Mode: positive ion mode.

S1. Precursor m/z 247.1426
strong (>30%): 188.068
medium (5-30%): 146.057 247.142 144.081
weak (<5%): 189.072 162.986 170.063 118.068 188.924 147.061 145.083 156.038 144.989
Tentative composition C14H19N2O2+. A better scan would help confirm this. Some main peaks are unassigned, so the spectrum may be mixed. Observed at 2.1 min.

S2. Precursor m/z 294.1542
strong (>30%): 160.059 [C6H10NO4+ loss of C6H14O3] 132.064 [C5H10NO3+ loss of C7H14O4]
medium (5-30%): 161.063 114.053 276.146 [C12H22NO6+ loss of H2O]
weak (<5%): 247.088 258.129 162.064 133.069 104.067 134.029 132.100
Ion C12H24NO7+, likely [M+H]+ of C12H23NO7; structure open. Likely class: Carboxylic acids and derivatives. Observed at 0.4 min.

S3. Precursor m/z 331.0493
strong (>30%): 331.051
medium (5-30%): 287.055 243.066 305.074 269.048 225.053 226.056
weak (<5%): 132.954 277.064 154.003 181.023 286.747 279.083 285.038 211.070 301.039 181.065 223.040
Tentative composition C16H12ClN2O4+. Observed at 0.3 min.

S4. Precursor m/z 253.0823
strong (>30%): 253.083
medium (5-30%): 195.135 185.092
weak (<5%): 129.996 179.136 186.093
Ion formula C14H14NaO3+; adduct and structure open. This ion alone may not settle the call. Observed at 3.6 min.

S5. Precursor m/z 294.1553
strong (>30%): 160.059 [C6H10NO4+ loss of C6H14O3]
medium (5-30%): 132.065 [C5H10NO3+ loss of C7H14O4] 161.063
weak (<5%): 247.094 276.143 230.140 133.066 88.044 86.058 143.058 134.068 278.157 248.092 128.104 114.055
Ion C12H24NO7+, likely [M+H]+ of C12H23NO7; structure open. Likely class: Carboxylic acids and derivatives. Observed at 0.5 min.

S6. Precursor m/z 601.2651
strong (>30%): 299.137 300.139
medium (5-30%): 303.130 [C11H19N4O6+] 301.146 599.284 519.172 304.141 137.133 [C10H17+] 247.173 239.116 598.236 601.265 [C33H37N4O7+ precursor] 226.101 [C6H16N3O6+] 272.155 243.117
weak (<5%): 305.138 371.916 299.094
Tentative composition C33H37N4O7+. A better scan would help confirm this. Observed at 3.6 min.

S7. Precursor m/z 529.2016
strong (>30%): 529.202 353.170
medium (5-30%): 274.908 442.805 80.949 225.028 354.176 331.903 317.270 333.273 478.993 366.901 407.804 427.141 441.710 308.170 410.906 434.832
Tentative composition C26H34NaO10+. A better scan would help confirm this. Observed at 3.6 min.

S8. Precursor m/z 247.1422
strong (>30%): 188.069 [C11H10NO2+ loss of C3H9N] 247.144 [C14H19N2O2+ precursor]
medium (5-30%): 146.059 [C9H8NO+ loss of C5H11NO] 193.068 188.030 125.088
weak (<5%): 142.005 124.085 204.931 166.097 132.985 144.082 167.017
Ion formula C14H19N2O2+; adduct and structure open. A better scan would help confirm this. Observed at 2.0 min.

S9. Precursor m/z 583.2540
strong (>30%): 583.257 [C33H35N4O6+ precursor]
medium (5-30%): 297.122 298.125
weak (<5%): 539.136 275.061 211.084 566.226 [C33H32N3O6+ loss of NH3] 299.140 300.134 [C16H18N3O3+] 523.236 [C31H31N4O4+ loss of C2H4O2] 140.997 458.699 417.016 437.246 411.327 528.227 580.301 299.107 [C21H15O2+]
Tentative composition C33H35N4O6+. Observed at 3.7 min.

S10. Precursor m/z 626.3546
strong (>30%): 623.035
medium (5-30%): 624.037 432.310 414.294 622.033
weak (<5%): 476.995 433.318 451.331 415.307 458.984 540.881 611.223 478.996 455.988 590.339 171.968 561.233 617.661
Tentative composition C32H52NO11+. Some main peaks are unassigned, so the spectrum may be mixed. Observed at 3.4 min.

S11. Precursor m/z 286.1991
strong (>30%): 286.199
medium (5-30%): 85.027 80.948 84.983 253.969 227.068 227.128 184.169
Ion formula C15H28NO4+; adduct and structure open. A better scan would help confirm this. Observed at 2.9 min.

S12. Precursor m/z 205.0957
strong (>30%): 188.069 [C11H10NO2+ loss of NH3] 146.057
medium (5-30%): 205.094 189.072 144.074 147.060
weak (<5%): 155.062 159.089 162.999
Likely Tryptophan, NC(Cc1c[nH]c2ccccc12)C(=O)O (C11H12N2O2, [M+H]+). Likely class: Indoles and derivatives. A better scan would help confirm this. Observed at 1.3 min.
Candidates for C11H12N2O2 [M+H]+, with the chance of each: Tryptophan, NC(Cc1c[nH]c2ccccc12)C(=O)O: 0.86 | other: 0.14

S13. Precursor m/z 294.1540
strong (>30%): 160.060 [C6H10NO4+ loss of C6H14O3] 132.064
medium (5-30%): 276.145 [C12H22NO6+ loss of H2O] 161.061 247.090
weak (<5%): 114.053 133.067 230.137 162.065 277.151 258.136 294.152 [C12H24NO7+ precursor]
Ion C12H24NO7+, likely [M+H]+ of C12H23NO7; structure open. Likely class: Carboxylic acids and derivatives. Observed at 0.4 min.

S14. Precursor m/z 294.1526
strong (>30%): 160.059 [C6H10NO4+ loss of C6H14O3] 132.065 [C5H10NO3+ loss of C7H14O4]
medium (5-30%): 174.113 [C8H16NO3+ loss of C4H8O4]
weak (<5%): 114.053 132.099 161.060 247.091 230.141 88.040 134.070 258.128 276.145 133.073 188.072 116.072 134.044 128.105 189.085
Ion C12H24NO7+, likely [M+H]+ of C12H23NO7; structure open. Likely class: Carboxylic acids and derivatives. Observed at 0.6 min.

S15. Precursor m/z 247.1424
strong (>30%): 188.070 [C11H10NO2+ loss of C3H9N]
medium (5-30%): 146.057 189.071 187.033
weak (<5%): 230.878 143.070 127.008 128.866 247.146 [C14H19N2O2+ precursor]
Ion formula C14H19N2O2+; adduct and structure open. A better scan would help confirm this. Observed at 2.0 min.

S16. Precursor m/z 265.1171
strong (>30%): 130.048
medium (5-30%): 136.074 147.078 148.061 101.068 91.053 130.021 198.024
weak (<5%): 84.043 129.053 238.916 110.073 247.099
Ion formula C13H17N2O4+; adduct and structure open. A better scan would help confirm this. Some main peaks are unassigned, so the spectrum may be mixed. Observed at 2.2 min.

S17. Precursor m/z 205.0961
strong (>30%): 188.070 [C11H10NO2+ loss of NH3] 146.058 [C9H8NO+ loss of C2H5NO]
medium (5-30%): 189.071 205.094 159.092 [C10H11N2+ tryptophan immonium] 144.079 [C10H10N+ loss of CH3NO2] 147.061
weak (<5%): 118.062 188.009 91.051 132.042
Likely Tryptophan, NC(Cc1c[nH]c2ccccc12)C(=O)O (C11H12N2O2, [M+H]+). Likely class: Indoles and derivatives. Observed at 1.3 min.
Candidates for C11H12N2O2 [M+H]+, with the chance of each: Tryptophan, NC(Cc1c[nH]c2ccccc12)C(=O)O: 0.84 | other: 0.16

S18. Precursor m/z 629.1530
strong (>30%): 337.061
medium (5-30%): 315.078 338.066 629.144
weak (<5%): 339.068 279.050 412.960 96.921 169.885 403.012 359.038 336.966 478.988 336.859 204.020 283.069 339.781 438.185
Ranked ion formulas (unconfirmed): C30H29O15+, score 0.26. Observed at 0.3 min.

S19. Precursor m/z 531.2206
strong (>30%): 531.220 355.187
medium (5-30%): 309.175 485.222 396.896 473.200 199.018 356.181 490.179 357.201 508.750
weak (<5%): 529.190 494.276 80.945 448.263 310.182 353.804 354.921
Tentative composition C26H36NaO10+. Observed at 3.8 min.

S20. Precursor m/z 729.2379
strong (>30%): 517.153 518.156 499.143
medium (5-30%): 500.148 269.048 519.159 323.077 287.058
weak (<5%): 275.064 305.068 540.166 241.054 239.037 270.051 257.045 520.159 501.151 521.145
Ranked ion formulas (unconfirmed): C36H41O16+, score 0.28. Observed at 3.7 min.

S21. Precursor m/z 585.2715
strong (>30%): 585.274 [C33H37N4O6+ precursor] 568.246 [C33H34N3O6+ loss of NH3]
medium (5-30%): 299.139 569.251 285.125 301.157 287.138 297.128 [C22H17O+] 128.952 267.113 [C16H15N2O2+] 300.144
weak (<5%): 570.253 194.100 158.987 328.155 [C19H22NO4+] 293.136 [C16H21O5+] 408.190 [C23H26N3O4+ loss of C10H11NO2] 466.914
Tentative composition C33H37N4O6+. Likely class: Tetrapyrroles and derivatives. Observed at 3.4 min.

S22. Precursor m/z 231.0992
strong (>30%): 185.095 [C13H13O+ loss of CH2O2]
medium (5-30%): 231.101 [C14H15O3+ precursor] 186.100 170.070
weak (<5%): 151.153 109.065 156.088 115.048 153.070 154.075 187.098 169.063 142.074 155.047 158.070 194.985 190.850 212.200
Ion C14H15O3+, likely [M+H]+ of C14H14O3; structure open. Likely class: Naphthalenes. A better scan would help confirm this. Observed at 3.7 min.

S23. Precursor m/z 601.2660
strong (>30%): 299.138
medium (5-30%): 303.133 300.141 302.121 285.125 290.290 473.119 185.096 [C13H13O+] 243.108 [C9H15N4O4+] 267.101 [C17H15O3+] 415.690 142.946 293.019 419.111 [C24H19O7+ loss of C9H18N4] 601.264 [C33H37N4O7+ precursor] 153.055 [C8H9O3+] 186.097 364.124
Tentative composition C33H37N4O7+. Likely class: Tetrapyrroles and derivatives. Observed at 3.6 min.

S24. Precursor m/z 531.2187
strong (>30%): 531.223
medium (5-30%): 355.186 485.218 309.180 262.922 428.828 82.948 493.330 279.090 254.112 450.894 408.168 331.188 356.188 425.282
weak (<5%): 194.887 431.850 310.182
Ion formula C26H36NaO10+; adduct and structure open. A better scan would help confirm this. Observed at 3.8 min.

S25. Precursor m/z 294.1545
strong (>30%): 160.059 [C6H10NO4+ loss of C6H14O3] 132.064 [C5H10NO3+ loss of C7H14O4]
medium (5-30%): 161.062
weak (<5%): 247.089 114.054 276.145 277.145 162.065 88.038 133.069 104.071
Ion C12H24NO7+, likely [M+H]+ of C12H23NO7; structure open. Likely class: Carboxylic acids and derivatives. Observed at 0.4 min.

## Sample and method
Sample origin: Homo sapiens
Mass spectrometer: maXis
Preparation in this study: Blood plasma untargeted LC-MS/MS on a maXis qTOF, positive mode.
This injection: method: LC-MS/MS positive mode maXis; time: 000 min after dosing; clinical group: after antibiotics; treatment: probe drugs (omeprazole, dextromethorphan, caffeine, midazolam); material: blood plasma
Dataset: INN - Drug Metabolism Blood
Keywords: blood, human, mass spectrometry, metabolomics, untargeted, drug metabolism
